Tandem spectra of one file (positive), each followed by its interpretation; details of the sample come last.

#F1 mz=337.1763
strong (>30%): 136.076 [C8H10NO+] 164.070 [C9H10NO2+] 182.081 [C9H12NO3+]
medium (5-30%): 81.070 [C6H9+] 124.076 [C7H10NO+]
weak (<5%): 95.049 96.081 [C6H10N+]
What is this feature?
Ion formula probably C17H25N2O5+. This ion alone may not settle the call. tR 4.6 min.

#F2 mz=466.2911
strong (>30%): 110.071 [C5H8N3+] 466.291 [C24H40N3O6+ precursor]
medium (5-30%): 67.054 [C5H7+] 81.070 [C6H9+] 83.061 [C4H7N2+] 95.060 [C5H7N2+] 95.085 [C7H11+] 126.022 156.077 [C6H10N3O2+] 420.283
Best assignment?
Ion formula probably C24H40N3O6+. tR 4.6 min.

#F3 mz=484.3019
strong (>30%): 110.071 [C5H8N3+] 484.302 [C24H42N3O7+ precursor]
medium (5-30%): 83.060 [C4H7N2+] 95.060 [C5H7N2+] 156.077 [C6H10N3O2+] 438.296 [C23H40N3O5+ (loss of CH2O2)]
weak (<5%): 55.054 [C4H7+] 93.045 [C5H5N2+] 420.284 [C23H38N3O4+ (loss of CH2O2 + H2O)] 466.294
Best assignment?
Ion C24H42N3O7+, likely [M+H]+ of C24H41N3O7; structure open. This scan alone may not settle the call. tR 4.6 min.

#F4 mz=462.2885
strong (>30%): 104.053 [C4H10NS+] 133.032 [C5H9O2S+] 150.058 [C5H12NO2S+]
medium (5-30%): 55.054 [C4H7+] 56.050 [C3H6N+] 61.011 [C2H5S+] 102.055 [C4H8NO2+]
weak (<5%): 97.101 [C7H13+] 125.096 [C8H13O+] 189.112 [C9H17O4+]
Which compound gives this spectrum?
Ion formula probably C23H44NO6S+. tR 4.6 min.

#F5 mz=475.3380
strong (>30%): 84.081 [C5H10N+] 130.086 [C6H12NO2+] 311.221 [C18H31O4+]
medium (5-30%): 70.065 [C4H8N+] 128.070 [C6H10NO2+] 189.123 [C8H17N2O3+] 271.202 [C14H27N2O3+] 293.210 343.223 [C17H31N2O5+] 475.339 [C24H47N2O7+ precursor]
Best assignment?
Ion formula probably C24H47N2O7+. tR 4.6 min.

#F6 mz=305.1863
strong (>30%): 180.102 [C10H14NO2+]
medium (5-30%): 67.054 [C5H7+] 95.086 [C7H11+] 108.081 [C7H10N+] 120.081 [C8H10N+] 124.076 [C7H10NO+] 138.091 [C8H12NO+] 166.086 [C9H12NO2+] 245.165 [C15H21N2O+ (loss of C2H4O2)] 305.185 [C17H25N2O3+ precursor]
Annotation?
Composition C17H25N2O3+; not identified further. This scan alone may not settle the call. tR 4.6 min.

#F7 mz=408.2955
strong (>30%): 81.070 [C6H9+] 93.070 [C7H9+] 100.076 [C5H10NO+] 271.095 291.196 [C18H27O3+] 309.207 [C18H29O4+ (loss of C2H13NO3)] 313.107 327.219 346.237 355.117
Identity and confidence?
Ion formula probably C20H42NO7+. This ion alone may not settle the call. tR 4.7 min.

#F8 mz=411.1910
strong (>30%): 145.028 [C9H5O2+] 147.044 [C9H7O2+ coumaroyl acylium] 177.055 [C10H9O3+ feruloyl acylium]
medium (5-30%): 72.081 [C4H10N+] 89.038 [C7H5+] 117.033 [C8H5O+] 119.049 [C8H7O+ (piece *C=Cc1ccc(O)cc1)] 149.060 [C9H9O2+] 235.144 [C13H19N2O2+ (piece *NCCCCNC(=O)C=Cc1ccc(O)cc1)] 265.155 [C14H21N2O3+]
Annotation?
Likely COc1cc(C=CC(=O)NCCCCNC(=O)C=Cc2ccc(O)cc2)ccc1O (C23H26N2O5, [M+H]+). tR 4.7 min.
Chance of each structure for C23H26N2O5 [M+H]+: 73% COc1cc(C=CC(=O)NCCCCNC(=O)C=Cc2ccc(O)cc2)ccc1O; 4% Coumaroyl feruloylputrescine, COc1cc(C=CC(=O)N(CCCCN)C(=O)C=Cc2ccc(O)cc2)ccc1O; 23% other

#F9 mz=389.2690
strong (>30%): 95.086 [C7H11+] 211.148 [C16H19+] 255.174 [C18H23O+] 270.198 [C19H26O+•] 353.247 [C24H33O2+ (loss of 2 H2O)] 371.258 [C24H35O3+ (loss of H2O)]
medium (5-30%): 81.070 [C6H9+] 237.163 252.187 [C19H24+•] 335.237 [C24H31O+ (loss of 3 H2O)]
What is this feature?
Likely CC(CCC(=O)O)C1CCC2C3C(O)C(O)C4CC(O)CCC4(C)C3CC(O)C12C or a close isomer (C24H40O6, [M+H-2H2O]+). tR 4.7 min.
Chance of each structure: 11% 3beta,7alpha,12alpha-Trihydroxychol-5-en-24-oic Acid, CC(CCC(=O)O)C1CCC2C3C(O)C=C4CC(O)CCC4(C)C3CC(O)C12C as [M+H-H2O]+; 5% CC(CCC(=O)O)C1CCC2C3C(O)C(O)C4CC(O)CCC4(C)C3CC(O)C12C as [M+H-2H2O]+; 4% CC(CCC(=O)O)C1CCC2C3C(=O)C(O)C4CC(O)CCC4(C)C3CCC12C as [M+H-H2O]+; 80% other

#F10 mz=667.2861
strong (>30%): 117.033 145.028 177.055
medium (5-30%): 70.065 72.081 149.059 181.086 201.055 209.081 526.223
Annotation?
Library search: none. Tentative formulas, best first: C35H43N2O11+ 0.24. Small ions: 72.081 C4H10N+, 70.065 C4H8N+. tR 4.7 min.

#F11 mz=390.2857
strong (>30%): 86.060 [C4H8NO+] 104.071 [C4H10NO2+]
medium (5-30%): 55.054 [C4H7+] 58.065 [C3H8N+] 95.086 [C7H11+] 204.159 [C10H22NO3+] 354.250 371.258 372.262 390.285 [C20H40NO6+ precursor]
Identity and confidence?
Ion formula probably C20H40NO6+. This scan alone may not settle the call. tR 4.8 min.

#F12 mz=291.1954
strong (>30%): 79.054 [C6H7+] 81.070 [C6H9+] 93.070 [C7H9+] 109.064 [C7H9O+] 166.086 273.185 [C18H25O2+ (loss of H2O)] 291.195 [C18H27O3+ precursor]
medium (5-30%): 67.054 [C5H7+] 107.086 [C8H11+] 135.080 [C9H11O+]
Best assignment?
Composition C18H27O3+; not identified further. tR 4.8 min.

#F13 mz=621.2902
strong (>30%): 136.076 [C8H10NO+] 164.070 [C9H10NO2+] 166.086 [C9H12NO2+] 279.112 [C17H15N2O2+] 297.123 [C17H17N2O3+] 311.139 [C18H19N2O3+] 339.133 [C19H19N2O4+] 436.222 [C25H30N3O4+] 452.217 [C25H30N3O5+] 603.281 [C33H39N4O7+ (loss of H2O)]
Best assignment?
Ion C33H41N4O8+, likely [M+H]+ of C33H40N4O8; structure open. tR 4.8 min.

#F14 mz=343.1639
strong (>30%): 136.076 [C8H10NO+] 343.165 [C19H23N2O4+ precursor]
medium (5-30%): 164.071 [C9H10NO2+] 180.102 [C10H14NO2+] 210.116 [C14H14N2+•] 211.123 [C14H15N2+] 225.138 [C15H17N2+] 239.154 [C16H19N2+]
weak (<5%): 224.131 [C15H16N2+•] 283.143 [C17H19N2O2+ (loss of C2H4O2)]
Best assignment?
Ion formula probably C19H23N2O4+. May be an in-source fragment. tR 4.8 min.

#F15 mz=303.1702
strong (>30%): 124.076 [C7H10NO+] 180.102 [C10H14NO2+]
medium (5-30%): 120.081 [C8H10N+] 121.089 138.091 [C8H12NO+] 257.128 [C15H17N2O2+ (loss of C2H6O)] 285.124 303.170 [C17H23N2O3+ precursor]
weak (<5%): 96.081 [C6H10N+] 229.133 [C14H17N2O+ (loss of C3H6O2)]
What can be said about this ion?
Ion formula probably C17H23N2O3+. May be an in-source fragment. tR 4.9 min.

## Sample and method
Organism or sample type: Mus musculus
Acquired on: Q Exactive
Preparation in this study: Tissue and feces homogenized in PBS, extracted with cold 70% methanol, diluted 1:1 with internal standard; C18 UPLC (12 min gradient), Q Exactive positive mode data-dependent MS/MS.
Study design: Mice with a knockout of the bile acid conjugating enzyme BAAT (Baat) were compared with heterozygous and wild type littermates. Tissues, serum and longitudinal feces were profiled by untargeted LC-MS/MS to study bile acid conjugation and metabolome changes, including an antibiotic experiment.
Extract: 70% methanol
Material: feces
Genotype: Baat knockout
Title: BAAT knockout mouse metabolome
